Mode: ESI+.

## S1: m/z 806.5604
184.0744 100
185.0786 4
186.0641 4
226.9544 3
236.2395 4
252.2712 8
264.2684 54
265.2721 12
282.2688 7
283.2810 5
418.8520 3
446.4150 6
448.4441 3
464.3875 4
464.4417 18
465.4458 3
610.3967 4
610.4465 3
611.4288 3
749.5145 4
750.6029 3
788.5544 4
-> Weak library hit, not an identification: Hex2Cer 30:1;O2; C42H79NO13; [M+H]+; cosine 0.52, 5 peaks. No confident formula. It comes off at 7.4 min.

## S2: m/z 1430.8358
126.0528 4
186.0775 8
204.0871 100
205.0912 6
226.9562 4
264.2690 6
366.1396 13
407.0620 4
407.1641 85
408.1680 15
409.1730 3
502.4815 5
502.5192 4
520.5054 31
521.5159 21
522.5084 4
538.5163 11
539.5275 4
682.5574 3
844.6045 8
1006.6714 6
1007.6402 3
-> [M+H]+ of C68H123N3O28; a weak lead is i-Forssman d18:1/16:0, CCCCCCCCCCCCCC=CC(O)C(COC1OC(CO)C(OC2OC(CO)C(O)C(OC3OC(CO)C(O)C(OC4OC(CO)C(O)C(OC5OC(CO)C(O)C(O)C5NC(C)=O)C4NC(C)=O)C3O)C2O)C(O)C1O)NC(=O)CCCCCCCCCCCCCCC or something close to it. Likely class: Sphingolipids. (p = 0.52). It comes off at 7.6 min.
Chance of each structure for C68H123N3O28 [M+H]+: Forssman d18:1/16:0, CCCCCCCCCCCCCC=CC(O)C(COC1OC(CO)C(OC2OC(CO)C(OC3OC(CO)C(O)C(OC4OC(CO)C(O)C(OC5OC(CO)C(O)C(O)C5NC(C)=O)C4NC(C)=O)C3O)C(O)C2O)C(O)C1O)NC(=O)CCCCCCCCCCCCCCC 0.19; i-Forssman d18:1/16:0, CCCCCCCCCCCCCC=CC(O)C(COC1OC(CO)C(OC2OC(CO)C(O)C(OC3OC(CO)C(O)C(OC4OC(CO)C(O)C(OC5OC(CO)C(O)C(O)C5NC(C)=O)C4NC(C)=O)C3O)C2O)C(O)C1O)NC(=O)CCCCCCCCCCCCCCC 0.17; CCCCCCCCCCCCCC=CC(O)C(COC1OC(CO)C(OC2OC(CO)C(OC3OC(CO)C(O)C(OC4OC(COC5OC(CO)C(O)C(O)C5NC(C)=O)C(O)C(O)C4NC(C)=O)C3O)C(O)C2O)C(O)C1O)NC(=O)CCCCCCCCCCCCCCC 0.04; something else 0.60
Peak assignments: m/z 186.0775 C8H12NO4+; m/z 204.0871 C8H14NO5+; m/z 264.2690 C18H34N+; m/z 366.1396 C14H24NO10+; m/z 502.4815 C30H64NO4+

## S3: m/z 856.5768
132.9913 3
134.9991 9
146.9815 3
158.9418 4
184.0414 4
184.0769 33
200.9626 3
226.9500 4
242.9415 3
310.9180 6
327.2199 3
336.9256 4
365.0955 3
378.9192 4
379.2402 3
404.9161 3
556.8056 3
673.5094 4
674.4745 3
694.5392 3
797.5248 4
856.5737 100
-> The ion is C48H84NNaO8P+. Likely class: Glycerophospholipids. This scan alone may not settle the call. (p = 0.95). It comes off at 7.8 min.
Peak assignments: m/z 146.9815 C2H5NaO4P+; m/z 184.0769 C12H10NO+; m/z 856.5737 C48H84NNaO8P+ precursor

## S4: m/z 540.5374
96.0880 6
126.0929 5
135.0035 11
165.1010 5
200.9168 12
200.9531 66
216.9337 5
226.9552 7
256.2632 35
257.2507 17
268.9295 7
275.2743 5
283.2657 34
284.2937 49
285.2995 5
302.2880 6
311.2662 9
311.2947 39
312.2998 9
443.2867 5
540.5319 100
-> The ion is C34H70NO3+. This scan alone may not settle the call. It comes off at 7.9 min.

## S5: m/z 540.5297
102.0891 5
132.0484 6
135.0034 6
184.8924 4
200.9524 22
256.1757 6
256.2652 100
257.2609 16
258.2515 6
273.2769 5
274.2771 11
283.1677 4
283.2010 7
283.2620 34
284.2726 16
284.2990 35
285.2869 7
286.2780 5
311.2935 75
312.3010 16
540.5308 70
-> Ion formula probably C34H70NO3+. This scan alone may not settle the call. (p = 0.75). It comes off at 7.9 min.
Peak assignments: m/z 256.2652 C16H34NO+; m/z 273.2769 C17H37O2+; m/z 283.2620 C18H35O2+; m/z 311.2935 C20H39O2+; m/z 540.5308 C34H70NO3+ precursor

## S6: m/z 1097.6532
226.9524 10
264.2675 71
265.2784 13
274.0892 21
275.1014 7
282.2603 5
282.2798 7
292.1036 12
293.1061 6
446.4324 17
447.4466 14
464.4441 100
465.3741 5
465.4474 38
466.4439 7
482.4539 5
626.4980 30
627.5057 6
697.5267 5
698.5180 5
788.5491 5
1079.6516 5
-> [M+H]+ of C53H96N2O21; a weak lead is GM3 d18:1/12:0, CCCCCCCCCCCCCC=CC(O)C(COC1OC(CO)C(OC2OC(CO)C(O)C(OC3(C(=O)O)CC(O)C(NC(C)=O)C(C(O)C(O)CO)O3)C2O)C(O)C1O)NC(=O)CCCCCCCCCCC or something close to it. (p = 0.52). It comes off at 7.9 min.
Chance of each structure for C53H96N2O21 [M+H]+: GM3 d18:1/12:0, CCCCCCCCCCCCCC=CC(O)C(COC1OC(CO)C(OC2OC(CO)C(O)C(OC3(C(=O)O)CC(O)C(NC(C)=O)C(C(O)C(O)CO)O3)C2O)C(O)C1O)NC(=O)CCCCCCCCCCC 0.40; something else 0.60
Peak assignments: m/z 264.2675 C18H34N+; m/z 275.1014 C14H15N2O4+; m/z 282.2798 C18H36NO+; m/z 292.1036 C11H18NO8+; m/z 293.1061 C21H13N2+; m/z 446.4324 C30H56NO+; m/z 464.4441 C30H58NO2+; m/z 466.4439 C33H56N+; m/z 482.4539 C30H60NO3+; m/z 626.4980 C36H68NO7+; m/z 627.5057 C39H67N2O4+; m/z 697.5267 C40H73O9+; m/z 698.5180 C39H72NO9+; m/z 788.5491 C42H78NO12+; m/z 1079.6516 C53H95N2O20+ loss of H2O

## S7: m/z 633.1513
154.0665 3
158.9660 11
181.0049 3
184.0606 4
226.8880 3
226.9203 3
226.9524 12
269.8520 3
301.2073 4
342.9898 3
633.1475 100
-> Likely siloxane background ion. This scan alone may not settle the call. (p = 0.93). It comes off at 8.1 min.

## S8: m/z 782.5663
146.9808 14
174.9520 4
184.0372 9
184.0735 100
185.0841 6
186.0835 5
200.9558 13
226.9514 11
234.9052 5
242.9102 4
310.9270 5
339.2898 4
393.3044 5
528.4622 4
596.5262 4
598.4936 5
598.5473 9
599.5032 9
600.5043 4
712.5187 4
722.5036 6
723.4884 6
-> Probably PC 36:4, C44H80NO8P, as [M+H]+. (p = 0.74). It comes off at 8.2 min.
Peak assignments: m/z 184.0735 C5H15NO4P+; m/z 339.2898 C21H39O3+; m/z 528.4622 C31H62NO5+; m/z 599.5032 C39H67O4+; m/z 723.4884 C41H72O8P+ loss of C3H9N

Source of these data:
Source given for the study: animalia
Instrument: maXis
Preparation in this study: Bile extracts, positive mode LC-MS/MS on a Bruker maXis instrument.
Method: positive mode LC-MS/MS, maXis
Material: bile
Data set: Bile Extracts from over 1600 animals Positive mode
